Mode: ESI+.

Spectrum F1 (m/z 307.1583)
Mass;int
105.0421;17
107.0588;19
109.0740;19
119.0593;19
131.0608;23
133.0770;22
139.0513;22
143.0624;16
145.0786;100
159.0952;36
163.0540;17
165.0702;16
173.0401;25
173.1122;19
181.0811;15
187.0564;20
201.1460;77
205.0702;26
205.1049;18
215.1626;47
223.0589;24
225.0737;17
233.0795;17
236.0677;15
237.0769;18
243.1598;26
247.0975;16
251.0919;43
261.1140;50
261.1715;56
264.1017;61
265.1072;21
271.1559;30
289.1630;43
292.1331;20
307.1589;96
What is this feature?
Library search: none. Formula: undetermined. By mass alone: 131.0608 C8H7N2+. Observed at 4.1 min.

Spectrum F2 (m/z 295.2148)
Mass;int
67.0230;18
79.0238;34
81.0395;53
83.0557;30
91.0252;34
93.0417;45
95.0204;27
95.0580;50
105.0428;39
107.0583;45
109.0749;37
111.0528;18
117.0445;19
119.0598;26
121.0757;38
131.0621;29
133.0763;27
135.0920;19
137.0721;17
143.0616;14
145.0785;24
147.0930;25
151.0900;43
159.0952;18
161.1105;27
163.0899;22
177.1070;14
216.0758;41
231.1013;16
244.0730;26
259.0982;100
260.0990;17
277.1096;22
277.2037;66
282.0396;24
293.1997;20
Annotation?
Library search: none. Formula: undetermined. Losses from the precursor: H2O to 277.2037. By mass alone: 135.0920 C8H11N2+, 133.0763 C8H9N2+, 121.0757 C7H9N2+, 119.0598 C7H7N2+, 117.0445 C7H5N2+. Observed at 4.1 min.

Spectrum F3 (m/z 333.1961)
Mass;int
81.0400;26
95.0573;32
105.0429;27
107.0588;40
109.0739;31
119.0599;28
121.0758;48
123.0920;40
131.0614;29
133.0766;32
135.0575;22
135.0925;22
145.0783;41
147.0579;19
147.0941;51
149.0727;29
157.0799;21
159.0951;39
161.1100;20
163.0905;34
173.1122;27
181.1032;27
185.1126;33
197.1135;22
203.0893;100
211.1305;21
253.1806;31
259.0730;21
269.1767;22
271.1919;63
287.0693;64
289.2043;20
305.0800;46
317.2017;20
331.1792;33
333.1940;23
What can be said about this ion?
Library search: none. Formula: undetermined. Losses from the precursor: CO2 to 289.2043. By mass alone: 123.0920 C7H11N2+, 121.0758 C7H9N2+, 119.0599 C7H7N2+. Observed at 3.9 min.

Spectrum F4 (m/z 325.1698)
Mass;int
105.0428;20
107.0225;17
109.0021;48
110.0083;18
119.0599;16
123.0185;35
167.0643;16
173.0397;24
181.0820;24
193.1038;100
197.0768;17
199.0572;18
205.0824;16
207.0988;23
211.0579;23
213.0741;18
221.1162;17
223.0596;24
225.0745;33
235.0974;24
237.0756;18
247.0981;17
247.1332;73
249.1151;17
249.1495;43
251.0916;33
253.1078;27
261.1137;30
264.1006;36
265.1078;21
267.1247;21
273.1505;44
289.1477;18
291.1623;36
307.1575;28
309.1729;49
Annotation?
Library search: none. Formula: undetermined. Losses from the precursor: H2O to 307.1575, 2 H2O to 289.1477. By mass alone: 123.0185 C5H3N2O2+, 119.0599 C7H7N2+. Observed at 4.1 min.

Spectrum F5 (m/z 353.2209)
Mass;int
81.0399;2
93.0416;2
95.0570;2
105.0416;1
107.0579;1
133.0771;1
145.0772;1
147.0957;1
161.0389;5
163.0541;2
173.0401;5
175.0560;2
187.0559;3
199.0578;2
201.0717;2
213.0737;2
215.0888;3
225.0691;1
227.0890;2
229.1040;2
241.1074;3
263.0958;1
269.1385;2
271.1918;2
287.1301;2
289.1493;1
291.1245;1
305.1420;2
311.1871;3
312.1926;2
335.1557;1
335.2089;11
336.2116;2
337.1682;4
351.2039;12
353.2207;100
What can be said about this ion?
Ion formula probably C20H30N2NaO2+. This scan alone may not settle the call. Observed at 4.1 min.

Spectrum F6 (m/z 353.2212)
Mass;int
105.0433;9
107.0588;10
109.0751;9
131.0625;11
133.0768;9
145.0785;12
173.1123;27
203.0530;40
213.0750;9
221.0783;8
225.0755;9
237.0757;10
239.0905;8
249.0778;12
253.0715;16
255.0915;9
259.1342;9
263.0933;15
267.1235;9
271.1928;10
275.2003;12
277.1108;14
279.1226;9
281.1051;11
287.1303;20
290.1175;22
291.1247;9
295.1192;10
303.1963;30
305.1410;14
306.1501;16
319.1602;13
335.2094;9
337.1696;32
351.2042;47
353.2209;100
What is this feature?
Ion formula probably C20H30N2NaO2+. This scan alone may not settle the call. Some main peaks are unassigned, so the spectrum may be mixed. Observed at 4.1 min.

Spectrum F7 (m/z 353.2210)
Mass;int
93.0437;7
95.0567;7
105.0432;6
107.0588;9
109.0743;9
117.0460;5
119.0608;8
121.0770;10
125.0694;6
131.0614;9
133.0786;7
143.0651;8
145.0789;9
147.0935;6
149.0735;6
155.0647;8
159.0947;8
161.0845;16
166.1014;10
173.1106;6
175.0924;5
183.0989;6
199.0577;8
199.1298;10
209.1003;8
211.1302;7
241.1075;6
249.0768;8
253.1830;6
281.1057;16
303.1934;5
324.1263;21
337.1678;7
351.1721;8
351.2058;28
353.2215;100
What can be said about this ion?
Ion formula probably C20H30N2NaO2+. This scan alone may not settle the call. Observed at 4.0 min.

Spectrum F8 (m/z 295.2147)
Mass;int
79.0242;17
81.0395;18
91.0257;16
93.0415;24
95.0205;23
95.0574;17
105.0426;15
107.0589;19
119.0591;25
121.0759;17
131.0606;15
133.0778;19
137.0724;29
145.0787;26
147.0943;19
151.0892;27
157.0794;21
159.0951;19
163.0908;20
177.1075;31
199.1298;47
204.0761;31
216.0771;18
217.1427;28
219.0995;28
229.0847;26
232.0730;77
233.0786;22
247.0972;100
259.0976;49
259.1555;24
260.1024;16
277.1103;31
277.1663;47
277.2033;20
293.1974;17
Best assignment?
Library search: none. Formula: undetermined. Losses from the precursor: H2O to 277.2033. By mass alone: 131.0606 C8H7N2+, 121.0759 C7H9N2+. Observed at 4.2 min.

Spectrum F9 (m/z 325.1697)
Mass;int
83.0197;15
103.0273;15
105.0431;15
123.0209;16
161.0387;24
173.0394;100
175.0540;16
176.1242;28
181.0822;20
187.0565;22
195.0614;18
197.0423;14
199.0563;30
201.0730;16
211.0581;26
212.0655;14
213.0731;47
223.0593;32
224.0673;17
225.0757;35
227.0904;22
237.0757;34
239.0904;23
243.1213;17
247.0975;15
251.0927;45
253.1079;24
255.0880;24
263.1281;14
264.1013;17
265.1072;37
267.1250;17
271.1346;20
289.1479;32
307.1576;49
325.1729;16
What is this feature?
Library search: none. Formula: undetermined. Losses from the precursor: H2O to 307.1576, 2 H2O to 289.1479. Observed at 3.9 min.

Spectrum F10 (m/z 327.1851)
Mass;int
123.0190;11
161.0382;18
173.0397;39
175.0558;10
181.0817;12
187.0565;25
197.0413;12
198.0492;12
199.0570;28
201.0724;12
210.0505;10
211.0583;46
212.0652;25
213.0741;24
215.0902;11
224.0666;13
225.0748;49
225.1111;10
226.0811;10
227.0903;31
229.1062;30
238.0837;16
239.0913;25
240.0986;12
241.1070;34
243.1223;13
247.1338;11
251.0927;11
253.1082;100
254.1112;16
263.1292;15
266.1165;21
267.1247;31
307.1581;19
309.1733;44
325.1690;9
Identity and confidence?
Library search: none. Formula: undetermined. Losses from the precursor: H2O to 309.1733. By mass alone: 123.0190 C5H3N2O2+. Observed at 4.0 min.

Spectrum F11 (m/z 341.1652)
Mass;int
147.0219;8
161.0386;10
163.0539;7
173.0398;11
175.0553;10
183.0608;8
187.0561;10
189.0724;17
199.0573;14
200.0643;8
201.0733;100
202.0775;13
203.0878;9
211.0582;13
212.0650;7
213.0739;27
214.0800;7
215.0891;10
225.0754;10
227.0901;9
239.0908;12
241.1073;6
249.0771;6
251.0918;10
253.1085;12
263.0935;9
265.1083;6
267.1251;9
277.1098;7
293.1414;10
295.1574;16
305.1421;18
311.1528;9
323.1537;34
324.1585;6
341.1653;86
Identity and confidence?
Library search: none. Formula candidates: C15H25N4O3S+ (score 0.28, explains 67%). Losses from the precursor: H2O to 323.1537, 2 H2O to 305.1421. Observed at 4.1 min.

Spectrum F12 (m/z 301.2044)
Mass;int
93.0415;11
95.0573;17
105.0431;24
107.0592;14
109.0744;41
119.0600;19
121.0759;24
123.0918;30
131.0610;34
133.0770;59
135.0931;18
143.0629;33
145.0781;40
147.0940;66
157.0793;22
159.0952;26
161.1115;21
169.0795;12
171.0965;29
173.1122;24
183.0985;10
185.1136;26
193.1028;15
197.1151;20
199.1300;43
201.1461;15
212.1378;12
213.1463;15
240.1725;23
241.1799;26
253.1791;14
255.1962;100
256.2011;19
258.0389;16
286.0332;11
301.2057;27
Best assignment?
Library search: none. Formula: undetermined. By mass alone: 123.0918 C7H11N2+. Observed at 4.0 min.

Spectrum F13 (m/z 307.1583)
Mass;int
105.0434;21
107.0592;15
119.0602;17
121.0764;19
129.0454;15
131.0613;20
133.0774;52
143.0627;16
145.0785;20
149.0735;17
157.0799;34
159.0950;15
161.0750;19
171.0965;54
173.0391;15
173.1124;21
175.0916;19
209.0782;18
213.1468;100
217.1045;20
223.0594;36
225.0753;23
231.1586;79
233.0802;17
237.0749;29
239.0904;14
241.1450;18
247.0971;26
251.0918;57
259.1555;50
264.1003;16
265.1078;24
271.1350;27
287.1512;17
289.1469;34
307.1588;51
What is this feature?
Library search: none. Formula: undetermined. Losses from the precursor: H2O to 289.1469, HF to 287.1512. By mass alone: 121.0764 C7H9N2+, 119.0602 C7H7N2+. Observed at 3.9 min.

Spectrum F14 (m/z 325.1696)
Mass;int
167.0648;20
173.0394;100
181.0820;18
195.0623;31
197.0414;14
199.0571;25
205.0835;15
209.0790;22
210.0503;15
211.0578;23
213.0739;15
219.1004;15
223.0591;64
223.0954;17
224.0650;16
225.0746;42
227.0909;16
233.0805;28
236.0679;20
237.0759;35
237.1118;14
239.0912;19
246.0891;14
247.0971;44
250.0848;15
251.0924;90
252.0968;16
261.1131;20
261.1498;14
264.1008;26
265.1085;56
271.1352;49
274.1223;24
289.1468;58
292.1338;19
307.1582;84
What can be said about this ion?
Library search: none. Formula: undetermined. Losses from the precursor: H2O to 307.1582, 2 H2O to 289.1468. Observed at 3.9 min.

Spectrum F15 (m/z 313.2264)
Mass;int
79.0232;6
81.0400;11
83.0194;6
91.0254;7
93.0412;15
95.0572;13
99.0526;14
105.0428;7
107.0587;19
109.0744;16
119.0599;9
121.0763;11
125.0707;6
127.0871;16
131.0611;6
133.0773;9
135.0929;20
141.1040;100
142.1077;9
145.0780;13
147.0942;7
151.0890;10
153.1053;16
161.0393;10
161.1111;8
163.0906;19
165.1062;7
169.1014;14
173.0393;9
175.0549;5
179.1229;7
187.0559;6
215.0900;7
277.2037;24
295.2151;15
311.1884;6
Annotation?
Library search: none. Formula: undetermined. Losses from the precursor: H2O to 295.2151, 2 H2O to 277.2037. By mass alone: 169.1014 C13H13+, 127.0871 C6H11N2O+, 121.0763 C7H9N2+, 119.0599 C7H7N2+. Observed at 4.1 min.

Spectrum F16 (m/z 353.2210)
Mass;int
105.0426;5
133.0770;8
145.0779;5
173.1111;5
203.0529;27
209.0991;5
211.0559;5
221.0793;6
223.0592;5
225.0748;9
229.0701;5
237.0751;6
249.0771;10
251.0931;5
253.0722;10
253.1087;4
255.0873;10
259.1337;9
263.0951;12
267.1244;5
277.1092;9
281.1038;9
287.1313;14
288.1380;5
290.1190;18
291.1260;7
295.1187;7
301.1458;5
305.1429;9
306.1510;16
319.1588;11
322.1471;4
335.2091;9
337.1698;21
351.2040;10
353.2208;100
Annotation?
Ion formula probably C20H30N2NaO2+. This scan alone may not settle the call. Some main peaks are unassigned, so the spectrum may be mixed. Observed at 4.1 min.

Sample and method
Sample origin: Tricholoma pardinum
Instrument: impact HD
Study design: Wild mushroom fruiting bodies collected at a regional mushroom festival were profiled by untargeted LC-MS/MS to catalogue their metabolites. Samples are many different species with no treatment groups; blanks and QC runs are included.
Setting: wild collected, mushroom festival, rural
Extract: methanol
Material: mushroom fruiting body tissue
Project: Mount Pisgah Mushrooms 2019 Samples
